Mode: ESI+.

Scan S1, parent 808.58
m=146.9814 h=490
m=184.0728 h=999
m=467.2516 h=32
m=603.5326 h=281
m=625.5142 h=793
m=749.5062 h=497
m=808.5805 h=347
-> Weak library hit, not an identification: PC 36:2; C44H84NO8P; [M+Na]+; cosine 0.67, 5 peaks. No confident formula. Retention time: 3384 s.

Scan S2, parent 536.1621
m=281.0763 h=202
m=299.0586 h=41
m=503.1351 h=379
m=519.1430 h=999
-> Likely siloxane background ion. This scan alone may not settle the call. Confidence 0.93. Retention time: 3391 s.

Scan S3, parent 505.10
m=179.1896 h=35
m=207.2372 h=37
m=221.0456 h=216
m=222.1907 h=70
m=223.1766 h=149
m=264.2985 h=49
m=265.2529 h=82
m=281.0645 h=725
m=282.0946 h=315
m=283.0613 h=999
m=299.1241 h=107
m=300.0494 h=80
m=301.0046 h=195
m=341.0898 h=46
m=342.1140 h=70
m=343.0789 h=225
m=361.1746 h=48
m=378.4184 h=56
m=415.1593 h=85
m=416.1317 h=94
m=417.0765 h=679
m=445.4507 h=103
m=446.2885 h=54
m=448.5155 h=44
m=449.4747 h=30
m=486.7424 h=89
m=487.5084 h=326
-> Likely siloxane background ion. This scan alone may not settle the call. Confidence 0.81. Retention time: 3393 s.

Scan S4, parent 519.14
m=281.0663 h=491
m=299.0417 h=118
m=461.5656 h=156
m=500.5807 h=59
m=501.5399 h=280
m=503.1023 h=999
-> Likely siloxane background ion. This scan alone may not settle the call. Confidence 0.91. Retention time: 3396 s.

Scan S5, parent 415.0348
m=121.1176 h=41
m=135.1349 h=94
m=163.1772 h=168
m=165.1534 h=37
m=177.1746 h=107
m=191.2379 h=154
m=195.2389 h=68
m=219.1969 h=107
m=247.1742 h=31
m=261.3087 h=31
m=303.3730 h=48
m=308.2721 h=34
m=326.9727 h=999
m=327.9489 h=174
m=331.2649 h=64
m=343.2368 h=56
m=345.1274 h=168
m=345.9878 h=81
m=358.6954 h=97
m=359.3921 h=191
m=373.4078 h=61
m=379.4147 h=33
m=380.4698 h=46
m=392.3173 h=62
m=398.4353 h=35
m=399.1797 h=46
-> Likely inorganic or metal-containing ion. This scan alone may not settle the call. Confidence 0.78. Retention time: 3402 s.

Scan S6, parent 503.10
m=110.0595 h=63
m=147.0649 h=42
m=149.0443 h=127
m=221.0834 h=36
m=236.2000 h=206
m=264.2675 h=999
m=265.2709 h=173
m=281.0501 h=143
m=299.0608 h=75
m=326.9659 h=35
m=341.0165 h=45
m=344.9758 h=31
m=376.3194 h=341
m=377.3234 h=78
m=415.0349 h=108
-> Likely siloxane background ion. Confidence 0.95. Retention time: 3402 s.

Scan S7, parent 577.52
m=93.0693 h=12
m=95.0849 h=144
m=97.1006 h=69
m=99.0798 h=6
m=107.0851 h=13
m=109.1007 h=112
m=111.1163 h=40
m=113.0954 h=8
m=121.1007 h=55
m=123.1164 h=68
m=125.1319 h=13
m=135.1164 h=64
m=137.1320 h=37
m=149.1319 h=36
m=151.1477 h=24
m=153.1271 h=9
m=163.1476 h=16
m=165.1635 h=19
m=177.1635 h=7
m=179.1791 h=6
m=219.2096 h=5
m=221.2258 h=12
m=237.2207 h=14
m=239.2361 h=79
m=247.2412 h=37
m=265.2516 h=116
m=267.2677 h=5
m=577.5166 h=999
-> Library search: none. No confident formula. Fragments with one fitting formula: 165.1635 C12H21+, 163.1476 C12H19+, 153.1271 C10H17O+, 151.1477 C11H19+, 149.1319 C11H17+, 137.1320 C10H17+, 135.1164 C10H15+, 125.1319 C9H17+, 123.1164 C9H15+, 121.1007 C9H13+, 111.1163 C8H15+, 109.1007 C8H13+, 107.0851 C8H11+, 97.1006 C7H13+, 95.0849 C7H11+, 93.0693 C7H9+. Retention time: 3404 s.

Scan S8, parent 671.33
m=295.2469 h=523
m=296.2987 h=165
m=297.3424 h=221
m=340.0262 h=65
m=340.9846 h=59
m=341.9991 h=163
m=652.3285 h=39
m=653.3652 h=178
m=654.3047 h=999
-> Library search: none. No confident formula. Retention time: 3409 s.

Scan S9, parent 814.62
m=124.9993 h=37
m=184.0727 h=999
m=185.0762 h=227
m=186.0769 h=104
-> Lipid PC 38:3 (C46H86NO8P, [M+H]+); chains and positions are not fixed. What was isolated is the M+2 isotope of that ion. Confidence 0.92. Retention time: 3412 s.

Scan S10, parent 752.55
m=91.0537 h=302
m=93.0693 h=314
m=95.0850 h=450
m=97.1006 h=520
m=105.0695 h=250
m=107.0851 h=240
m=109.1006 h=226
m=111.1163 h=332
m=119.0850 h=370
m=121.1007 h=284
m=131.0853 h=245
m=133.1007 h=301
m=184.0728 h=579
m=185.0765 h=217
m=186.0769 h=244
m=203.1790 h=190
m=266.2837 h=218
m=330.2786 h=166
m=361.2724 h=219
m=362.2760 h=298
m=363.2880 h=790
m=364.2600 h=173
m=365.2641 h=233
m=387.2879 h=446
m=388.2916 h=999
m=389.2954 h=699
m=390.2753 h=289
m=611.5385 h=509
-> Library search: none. No confident formula. Fragments with one fitting formula: 133.1007 C10H13+, 131.0853 C10H11+, 121.1007 C9H13+, 119.0850 C9H11+, 111.1163 C8H15+, 109.1006 C8H13+, 107.0851 C8H11+, 105.0695 C8H9+, 97.1006 C7H13+, 95.0850 C7H11+, 93.0693 C7H9+, 91.0537 C7H7+. Retention time: 3421 s.

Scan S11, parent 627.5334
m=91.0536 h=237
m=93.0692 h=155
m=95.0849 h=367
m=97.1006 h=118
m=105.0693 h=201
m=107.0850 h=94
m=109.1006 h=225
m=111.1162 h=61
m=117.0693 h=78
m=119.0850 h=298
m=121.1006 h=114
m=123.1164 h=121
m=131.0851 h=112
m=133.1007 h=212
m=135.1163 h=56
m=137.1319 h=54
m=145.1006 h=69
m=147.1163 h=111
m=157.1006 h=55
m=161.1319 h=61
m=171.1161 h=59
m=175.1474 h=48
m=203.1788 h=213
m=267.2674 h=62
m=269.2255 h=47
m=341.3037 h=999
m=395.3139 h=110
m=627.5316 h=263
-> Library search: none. No confident formula. Fragments with one fitting formula: 171.1161 C13H15+, 161.1319 C12H17+, 157.1006 C12H13+, 147.1163 C11H15+, 145.1006 C11H13+, 137.1319 C10H17+, 135.1163 C10H15+, 133.1007 C10H13+, 131.0851 C10H11+, 123.1164 C9H15+, 121.1006 C9H13+, 119.0850 C9H11+, 117.0693 C9H9+, 111.1162 C8H15+, 109.1006 C8H13+, 107.0850 C8H11+, 105.0693 C8H9+, 97.1006 C7H13+, 95.0849 C7H11+, 93.0692 C7H9+, 91.0536 C7H7+. Retention time: 3437 s.

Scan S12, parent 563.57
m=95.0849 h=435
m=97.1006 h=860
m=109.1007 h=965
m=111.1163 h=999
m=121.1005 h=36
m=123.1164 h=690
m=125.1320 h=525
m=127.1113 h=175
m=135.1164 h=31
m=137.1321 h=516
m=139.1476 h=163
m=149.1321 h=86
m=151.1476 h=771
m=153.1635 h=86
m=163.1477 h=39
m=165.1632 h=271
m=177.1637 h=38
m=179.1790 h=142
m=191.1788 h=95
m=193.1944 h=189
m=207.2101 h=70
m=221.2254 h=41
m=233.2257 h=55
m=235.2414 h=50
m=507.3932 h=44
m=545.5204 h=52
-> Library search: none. No confident formula. Fragments with one fitting formula: 165.1632 C12H21+, 153.1635 C11H21+, 151.1476 C11H19+, 149.1321 C11H17+, 139.1476 C10H19+, 137.1321 C10H17+, 127.1113 C8H15O+, 125.1320 C9H17+, 123.1164 C9H15+, 111.1163 C8H15+, 109.1007 C8H13+, 97.1006 C7H13+, 95.0849 C7H11+. Retention time: 3486 s.

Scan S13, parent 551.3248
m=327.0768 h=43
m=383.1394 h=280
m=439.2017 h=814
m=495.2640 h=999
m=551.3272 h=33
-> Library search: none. No confident formula. Retention time: 3555 s.

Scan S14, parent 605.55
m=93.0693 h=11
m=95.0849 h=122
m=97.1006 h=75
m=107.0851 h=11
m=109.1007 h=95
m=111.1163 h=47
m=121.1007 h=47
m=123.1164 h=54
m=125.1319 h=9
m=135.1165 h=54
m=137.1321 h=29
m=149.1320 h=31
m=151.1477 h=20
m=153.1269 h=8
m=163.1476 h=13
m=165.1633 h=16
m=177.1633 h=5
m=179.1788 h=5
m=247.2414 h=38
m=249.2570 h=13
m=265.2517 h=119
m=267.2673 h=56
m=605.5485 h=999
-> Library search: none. No confident formula. Fragments with one fitting formula: 165.1633 C12H21+, 163.1476 C12H19+, 153.1269 C10H17O+, 151.1477 C11H19+, 149.1320 C11H17+, 137.1321 C10H17+, 135.1165 C10H15+, 125.1319 C9H17+, 123.1164 C9H15+, 121.1007 C9H13+, 111.1163 C8H15+, 109.1007 C8H13+, 107.0851 C8H11+, 97.1006 C7H13+, 95.0849 C7H11+, 93.0693 C7H9+. Retention time: 3561 s.

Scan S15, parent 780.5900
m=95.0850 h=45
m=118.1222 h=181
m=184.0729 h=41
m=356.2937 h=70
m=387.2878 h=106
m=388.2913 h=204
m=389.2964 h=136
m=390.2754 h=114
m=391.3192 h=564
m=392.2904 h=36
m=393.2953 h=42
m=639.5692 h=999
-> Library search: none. No confident formula. Fragments with one fitting formula: 118.1222 C6H16NO+. Retention time: 3577 s.

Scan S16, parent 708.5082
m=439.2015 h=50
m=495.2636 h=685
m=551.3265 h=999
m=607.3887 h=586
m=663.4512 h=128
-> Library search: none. No confident formula. Retention time: 3586 s.

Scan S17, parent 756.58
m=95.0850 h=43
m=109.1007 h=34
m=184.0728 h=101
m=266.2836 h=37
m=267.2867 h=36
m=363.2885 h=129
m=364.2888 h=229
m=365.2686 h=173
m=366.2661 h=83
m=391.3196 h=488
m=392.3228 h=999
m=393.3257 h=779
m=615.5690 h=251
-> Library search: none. No confident formula. Retention time: 3607 s.

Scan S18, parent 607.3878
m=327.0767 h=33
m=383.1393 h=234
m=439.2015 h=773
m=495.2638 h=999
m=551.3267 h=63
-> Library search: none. No confident formula. Retention time: 3615 s.

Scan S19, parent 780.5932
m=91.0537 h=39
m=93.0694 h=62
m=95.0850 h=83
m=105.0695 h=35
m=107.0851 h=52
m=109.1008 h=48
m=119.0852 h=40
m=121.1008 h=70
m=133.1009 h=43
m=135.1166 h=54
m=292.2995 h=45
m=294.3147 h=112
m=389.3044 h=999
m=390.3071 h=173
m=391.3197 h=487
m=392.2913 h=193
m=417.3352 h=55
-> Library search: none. No confident formula. Fragments with one fitting formula: 135.1166 C10H15+, 121.1008 C9H13+, 107.0851 C8H11+, 95.0850 C7H11+, 93.0694 C7H9+. Retention time: 3638 s.

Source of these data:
Source: Homo sapiens
Acquired on: LTQ Orbitrap Velos
Sample: material: primary human microvascular endothelial cells; extract: MPLEx chloroform phase (lipids); method: lipidomics, positive mode, HSS T3 column, LTQ Orbitrap Velos; time: 24 h; treatment: mock infection
Dataset: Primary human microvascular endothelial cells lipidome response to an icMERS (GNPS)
Tags: omics, lipidomics, MERS-CoV
MassIVE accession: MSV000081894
